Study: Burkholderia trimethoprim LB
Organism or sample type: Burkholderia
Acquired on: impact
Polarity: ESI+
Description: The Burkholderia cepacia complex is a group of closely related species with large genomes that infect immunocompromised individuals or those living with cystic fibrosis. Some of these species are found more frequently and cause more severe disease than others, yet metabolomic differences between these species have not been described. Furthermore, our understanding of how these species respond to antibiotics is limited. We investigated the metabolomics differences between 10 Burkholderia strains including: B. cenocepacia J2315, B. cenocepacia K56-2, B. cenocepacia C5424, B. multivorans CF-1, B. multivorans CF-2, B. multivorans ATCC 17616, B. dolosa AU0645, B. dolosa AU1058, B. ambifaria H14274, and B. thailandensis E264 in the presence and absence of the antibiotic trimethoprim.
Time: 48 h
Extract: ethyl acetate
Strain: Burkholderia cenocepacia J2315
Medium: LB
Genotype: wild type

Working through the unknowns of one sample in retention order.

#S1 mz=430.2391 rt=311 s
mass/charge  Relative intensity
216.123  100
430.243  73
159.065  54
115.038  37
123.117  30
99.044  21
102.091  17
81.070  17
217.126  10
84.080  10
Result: Likely COC(=O)CCC(=O)OCCN1C(C)(C)CC(OC(=O)CCC(=O)OC)CC1(C)C (C21H35NO8, [M+H]+).
Fragment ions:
- 81.070 = C6H9+
- 84.080 = C5H10N+ tetrahydropyridinium (piperidine type)
- 99.044 = C5H7O2+
- 102.091 = C5H12NO+
- 115.038 = C5H7O3+ (*C(=O)CCC(=O)OC)
- 123.117 = C9H15+
- 159.065 = C7H11O4+ (*CCOC(=O)CCC(=O)OC)
- 216.123 = C10H18NO4+
- 430.243 = C21H36NO8+ (precursor)
Possible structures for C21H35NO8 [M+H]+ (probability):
- 78% COC(=O)CCC(=O)OCCN1C(C)(C)CC(OC(=O)CCC(=O)OC)CC1(C)C
- 22% not listed

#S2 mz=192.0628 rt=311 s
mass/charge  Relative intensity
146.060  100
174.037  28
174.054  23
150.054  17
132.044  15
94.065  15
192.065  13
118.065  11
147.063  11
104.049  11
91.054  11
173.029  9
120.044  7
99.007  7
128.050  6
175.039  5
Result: Likely formula C10H9NO3 ([M+H]+, ion C10H10NO3+).
Fragment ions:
- 91.054 = C7H7+
- 94.065 = C6H8N+
- 99.007 = C4H3O3+
- 104.049 = C7H6N+
- 118.065 = C8H8N+
- 120.044 = C7H6NO+
- 128.050 = C9H6N+
- 132.044 = C8H6NO+
- 146.060 = C9H8NO+
- 150.054 = C8H8NO2+
- 174.054 = C10H8NO2+
- 192.065 = C10H10NO3+ (precursor)

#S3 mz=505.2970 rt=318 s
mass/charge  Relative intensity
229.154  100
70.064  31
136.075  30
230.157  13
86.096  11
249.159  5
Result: Tentatively CCC(C)C(NC(=O)C1CCCN1C(=O)C(NC(=O)C(N)Cc1ccc(O)cc1)C(C)CC)C(=O)O or a related isomer (C26H40N4O6, [M+H]+).
Fragment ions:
- 70.064 = C4H8N+
- 86.096 = C5H12N+
- 136.075 = C8H10NO+
- 229.154 = C11H21N2O3+
- 249.159 = C14H21N2O2+

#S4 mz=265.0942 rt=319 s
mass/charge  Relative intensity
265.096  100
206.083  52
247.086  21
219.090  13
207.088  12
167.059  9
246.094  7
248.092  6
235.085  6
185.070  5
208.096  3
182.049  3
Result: Ion formula probably C16H13N2O2+. This spectrum alone may not be enough to confirm it.
Fragment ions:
- 167.059 = C11H7N2+
- 185.070 = C11H9N2O+
- 206.083 = C14H10N2+•
- 235.085 = C15H11N2O+
- 247.086 = C16H11N2O+
- 265.096 = C16H13N2O2+ (precursor)
Possible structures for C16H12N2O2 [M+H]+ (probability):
- 18% Perlolyrine, OCc1ccc(-c2nccc3c2[nH]c2ccccc23)o1
- 12% [2-(9H-pyrido[3,4-b]indol-1-yl)furan-3-yl]methanol, OCc1ccoc1-c1nccc2c1[nH]c1ccccc12
- 3% OCc1ccc(-c2nccc3[nH]c4ccccc4c23)o1
- 67% not listed

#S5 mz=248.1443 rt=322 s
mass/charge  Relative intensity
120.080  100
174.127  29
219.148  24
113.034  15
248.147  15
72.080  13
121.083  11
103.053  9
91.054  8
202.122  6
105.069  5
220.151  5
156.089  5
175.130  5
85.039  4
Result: By mass alone: 174.127 C12H16N+, 120.080 C8H10N+, 103.053 C8H7+, 91.054 C7H7+. Tentative formulas, best first: C15H22NS+ (45% of fragment height).

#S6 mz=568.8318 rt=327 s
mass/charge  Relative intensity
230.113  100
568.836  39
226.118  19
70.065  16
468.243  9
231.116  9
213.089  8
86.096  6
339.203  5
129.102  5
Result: By mass alone: 86.096 C5H12N+, 70.065 C4H8N+.

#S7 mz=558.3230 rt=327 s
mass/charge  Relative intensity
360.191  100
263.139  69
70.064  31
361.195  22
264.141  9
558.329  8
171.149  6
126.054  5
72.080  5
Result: [M+H]+ of C29H43N5O6; probably CC(C)C(N)C(=O)NC(C(=O)N1CCCC1C(=O)N1CCCC1C(=O)NC(Cc1ccccc1)C(=O)O)C(C)C or a near isomer. Likely class: Polypeptides.
Fragment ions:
- 70.064 = C4H8N+
- 72.080 = C4H10N+
- 126.054 = C6H8NO2+
- 171.149 = C9H19N2O+
- 263.139 = C14H19N2O3+
- 360.191 = C19H26N3O4+
- 558.329 = C29H44N5O6+ (precursor)
Possible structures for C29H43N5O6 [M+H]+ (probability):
- 79% CC(C)C(N)C(=O)NC(C(=O)N1CCCC1C(=O)N1CCCC1C(=O)NC(Cc1ccccc1)C(=O)O)C(C)C
- 21% not listed

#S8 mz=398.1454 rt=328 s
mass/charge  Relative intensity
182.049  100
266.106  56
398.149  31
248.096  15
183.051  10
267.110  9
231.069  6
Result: [M+H]+ of C16H23N5O5S; best candidate, uncertain: 2-Methylthioribosyl-trans-zeatin, CSc1nc(NCC=C(C)CO)c2ncn(C3OC(CO)C(O)C3O)c2n1.
Fragment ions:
- 182.049 = C6H8N5S+
- 231.069 = C11H11N4S+
- 248.096 = C11H14N5S+
- 266.106 = C11H16N5OS+
- 398.149 = C16H24N5O5S+ (precursor)
Possible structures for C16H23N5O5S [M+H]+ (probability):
- 69% 2-Methylthioribosyl-trans-zeatin, CSc1nc(NCC=C(C)CO)c2ncn(C3OC(CO)C(O)C3O)c2n1
- 31% not listed

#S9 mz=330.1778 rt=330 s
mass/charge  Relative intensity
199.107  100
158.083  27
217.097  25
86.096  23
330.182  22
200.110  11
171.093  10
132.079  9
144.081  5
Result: Ion formula probably C18H24N3O3+.
Fragment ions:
- 86.096 = C5H12N+
- 144.081 = C10H10N+
- 158.083 = C10H10N2+•
- 199.107 = C9H15N2O3+
- 217.097 = C12H13N2O2+
- 330.182 = C18H24N3O3+ (precursor)

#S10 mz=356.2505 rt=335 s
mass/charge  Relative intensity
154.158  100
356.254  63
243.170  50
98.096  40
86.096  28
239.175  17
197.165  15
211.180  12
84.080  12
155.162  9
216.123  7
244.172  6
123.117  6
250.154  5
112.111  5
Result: Likely formula C18H33N3O4 ([M+H]+, ion C18H34N3O4+). This scan alone may not settle the call.
Fragment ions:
- 84.080 = C5H10N+
- 86.096 = C5H12N+
- 98.096 = C6H12N+
- 112.111 = C7H14N+
- 123.117 = C9H15+
- 154.158 = C10H20N+
- 197.165 = C11H21N2O+
- 211.180 = C12H23N2O+
- 216.123 = C10H18NO4+
- 239.175 = C13H23N2O2+
- 243.170 = C12H23N2O3+
- 356.254 = C18H34N3O4+ (precursor)

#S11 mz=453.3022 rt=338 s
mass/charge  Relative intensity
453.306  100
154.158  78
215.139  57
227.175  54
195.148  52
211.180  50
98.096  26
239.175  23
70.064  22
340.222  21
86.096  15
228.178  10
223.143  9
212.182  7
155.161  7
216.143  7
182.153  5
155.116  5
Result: Ion formula probably C23H41N4O5+.
Fragment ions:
- 70.064 = C4H8N+
- 86.096 = C5H12N+
- 98.096 = C6H12N+
- 154.158 = C10H20N+
- 182.153 = C11H20NO+
- 195.148 = C11H19N2O+
- 211.180 = C12H23N2O+
- 215.139 = C10H19N2O3+
- 223.143 = C12H19N2O2+
- 227.175 = C12H23N2O2+
- 239.175 = C13H23N2O2+
- 340.222 = C17H30N3O4+
- 453.306 = C23H41N4O5+ (precursor)

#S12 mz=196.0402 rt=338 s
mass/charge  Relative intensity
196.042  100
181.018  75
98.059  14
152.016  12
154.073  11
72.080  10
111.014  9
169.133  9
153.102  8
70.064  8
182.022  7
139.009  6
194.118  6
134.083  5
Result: Likely formula C9H9NO2S ([M+H]+, ion C9H10NO2S+).
Fragment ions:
- 98.059 = C5H8NO+
- 111.014 = C5H5NS+•
- 152.016 = C7H6NOS+
- 181.018 = C8H7NO2S+•
- 196.042 = C9H10NO2S+ (precursor)

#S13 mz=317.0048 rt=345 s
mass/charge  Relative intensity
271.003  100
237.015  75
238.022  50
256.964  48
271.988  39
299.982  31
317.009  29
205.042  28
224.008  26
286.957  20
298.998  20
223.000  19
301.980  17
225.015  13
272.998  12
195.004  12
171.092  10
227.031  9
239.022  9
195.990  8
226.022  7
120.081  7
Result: No confident match or formula.

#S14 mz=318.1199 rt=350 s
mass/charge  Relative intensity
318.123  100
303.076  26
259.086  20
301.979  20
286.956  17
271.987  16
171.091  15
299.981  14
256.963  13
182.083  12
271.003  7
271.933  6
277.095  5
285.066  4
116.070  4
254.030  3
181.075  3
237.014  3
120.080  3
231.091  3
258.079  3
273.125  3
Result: Likely metal adduct ion.

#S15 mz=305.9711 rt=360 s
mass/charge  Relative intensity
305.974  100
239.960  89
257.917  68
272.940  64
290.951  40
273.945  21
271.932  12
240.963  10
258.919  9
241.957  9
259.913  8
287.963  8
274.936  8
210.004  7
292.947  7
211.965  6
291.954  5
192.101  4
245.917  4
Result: Likely inorganic or metal-containing ion.

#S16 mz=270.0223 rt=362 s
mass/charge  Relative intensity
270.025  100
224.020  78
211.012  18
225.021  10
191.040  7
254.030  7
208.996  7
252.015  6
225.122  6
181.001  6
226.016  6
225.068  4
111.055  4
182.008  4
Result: Precursor loses CH2O2 to 224.020. Tentative formulas, best first: C11H12NO3S2+ (70% of fragment height). Top candidate: [M+H]+ of C11H11NO3S2. If C11H12NO3S2+: peaks explained: 252.015 C11H10NO2S2+, 224.020 C10H10NOS2+, 182.008 C8H8NS2+.

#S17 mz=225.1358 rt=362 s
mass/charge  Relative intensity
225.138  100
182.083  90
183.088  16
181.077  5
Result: Tentatively 1-butyl-9H-pyrido[3,4-b]indole, CCCCc1nccc2c1[nH]c1ccccc12 or a related isomer (C15H16N2, [M+H]+).
Fragment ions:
- 182.083 = C12H10N2+•
- 225.138 = C15H17N2+ (precursor)
Possible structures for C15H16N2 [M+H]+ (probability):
- 30% 1-(2-methylpropyl)-9H-pyrido[3,4-b]indole, CC(C)Cc1nccc2c1[nH]c1ccccc12
- 16% 1-butyl-9H-pyrido[3,4-b]indole, CCCCc1nccc2c1[nH]c1ccccc12
- 4% Marinoquinoline B, CC(C)Cc1nc2ccccc2c2cc[nH]c12
- 50% not listed

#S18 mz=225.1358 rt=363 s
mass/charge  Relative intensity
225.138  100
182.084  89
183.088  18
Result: Likely formula C15H16N2 ([M+H]+, ion C15H17N2+). This scan alone may not settle the call.
Fragment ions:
- 182.084 = C12H10N2+•
- 225.138 = C15H17N2+ (precursor)
Possible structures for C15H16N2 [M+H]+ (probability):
- 30% 1-(2-methylpropyl)-9H-pyrido[3,4-b]indole, CC(C)Cc1nccc2c1[nH]c1ccccc12
- 14% 1-butyl-9H-pyrido[3,4-b]indole, CCCCc1nccc2c1[nH]c1ccccc12
- 4% Marinoquinoline B, CC(C)Cc1nc2ccccc2c2cc[nH]c12
- 52% not listed

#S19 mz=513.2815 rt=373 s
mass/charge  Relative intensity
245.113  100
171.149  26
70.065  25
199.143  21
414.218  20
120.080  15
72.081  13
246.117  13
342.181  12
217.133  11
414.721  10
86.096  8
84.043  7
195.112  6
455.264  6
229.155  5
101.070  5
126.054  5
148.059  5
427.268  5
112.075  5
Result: By mass alone: 171.149 C9H19N2O+, 126.054 C6H8NO2+, 120.080 C8H10N+, 101.070 C4H9N2O+, 86.096 C5H12N+, 72.081 C4H10N+, 70.065 C4H8N+.

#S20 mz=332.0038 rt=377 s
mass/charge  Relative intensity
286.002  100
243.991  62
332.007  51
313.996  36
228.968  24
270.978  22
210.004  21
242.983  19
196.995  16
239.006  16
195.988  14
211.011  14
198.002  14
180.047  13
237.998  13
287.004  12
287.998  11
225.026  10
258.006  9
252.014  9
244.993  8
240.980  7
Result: Precursor loses H2O to 313.996. Tentative formulas, best first: C11H10NO9S+ (92% of fragment height).

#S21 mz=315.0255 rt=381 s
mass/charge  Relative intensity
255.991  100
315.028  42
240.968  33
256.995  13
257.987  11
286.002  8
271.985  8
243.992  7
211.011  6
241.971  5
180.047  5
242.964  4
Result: Tentative formulas, best first: C11H11N2O7S+ (62% of fragment height). Top candidate: [M+H]+ of C11H10N2O7S. If C11H11N2O7S+: assigned ions: 286.002 C10H8NO7S+, 271.985 C9H6NO7S+, 255.991 C9H6NO6S+, 180.047 C9H10NOS+.

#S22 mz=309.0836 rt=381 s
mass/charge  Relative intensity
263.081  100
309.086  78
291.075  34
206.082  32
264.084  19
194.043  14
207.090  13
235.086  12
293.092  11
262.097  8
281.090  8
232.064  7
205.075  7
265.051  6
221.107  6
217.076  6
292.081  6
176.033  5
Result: Likely Flazin, O=C(O)c1cc2c([nH]c3ccccc32)c(-c2ccc(CO)o2)n1 (C17H12N2O4, [M+H]+).
Fragment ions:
- 176.033 = C9H6NO3+
- 194.043 = C9H8NO4+
- 205.075 = C14H9N2+
- 217.076 = C15H9N2+
- 221.107 = C15H13N2+
- 235.086 = C15H11N2O+
- 263.081 = C16H11N2O2+
- 291.075 = C17H11N2O3+
- 309.086 = C17H13N2O4+ (precursor)
Possible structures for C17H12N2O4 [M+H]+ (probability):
- 79% Flazin, O=C(O)c1cc2c([nH]c3ccccc32)c(-c2ccc(CO)o2)n1
- 21% not listed
